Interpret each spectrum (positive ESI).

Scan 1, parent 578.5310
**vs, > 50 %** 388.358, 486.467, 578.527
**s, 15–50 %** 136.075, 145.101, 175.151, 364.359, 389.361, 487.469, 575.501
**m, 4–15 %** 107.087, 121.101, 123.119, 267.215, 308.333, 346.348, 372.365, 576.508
By mass alone: 145.101 C11H13+, 121.101 C9H13+. No formula scored well. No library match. It comes off at 11.3 min.

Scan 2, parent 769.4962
**vs, > 50 %** 195.003 [C3H9NaO6P+], 769.486
**s, 15–50 %** 575.504 [C37H67O4+ (loss of C3H8NaO6P)], 599.503 [C39H67O4+ (loss of CH8NaO6P)]
**m, 4–15 %** 184.075, 196.008, 263.243, 325.209, 337.272, 467.249, 489.237, 576.508, 597.491, 598.494, 600.510
Best ion formula, uncertain: C40H75NaO10P+. Class: Glycerophospholipids. Estimated probability 0.60. It comes off at 11.6 min.

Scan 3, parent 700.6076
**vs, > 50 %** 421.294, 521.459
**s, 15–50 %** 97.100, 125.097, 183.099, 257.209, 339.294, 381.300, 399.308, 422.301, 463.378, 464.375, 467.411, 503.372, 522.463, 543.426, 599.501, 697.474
Best ion formula, uncertain: C41H82NO7+. Much of the strong signal is not assigned to this ion. It comes off at 12.0 min.

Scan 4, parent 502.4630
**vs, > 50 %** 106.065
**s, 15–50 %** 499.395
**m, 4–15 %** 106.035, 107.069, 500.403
By mass alone: 106.065 C7H8N+. Tentative formulas, best first: C33H60NO2+ (44% of fragment height). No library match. It comes off at 12.6 min.

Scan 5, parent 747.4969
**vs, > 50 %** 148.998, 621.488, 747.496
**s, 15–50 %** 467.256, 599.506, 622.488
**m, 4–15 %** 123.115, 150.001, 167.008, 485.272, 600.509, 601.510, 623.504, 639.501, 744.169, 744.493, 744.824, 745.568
Best ion formula, uncertain: C41H73NaO8P+. This scan alone may not settle the call. It comes off at 12.6 min.

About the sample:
Source given for the study: food metagenome
Instrument: maXis
This injection: method: C18 reverse phase UHPLC, ESI positive, Bruker maXis impact HD; food category: beverage_nonalcoholic; material: beverage; setting: liquid; extract: ethanol-water (9:1)
Data set: GFOP - Food - Beverage - Data set 1
Accession: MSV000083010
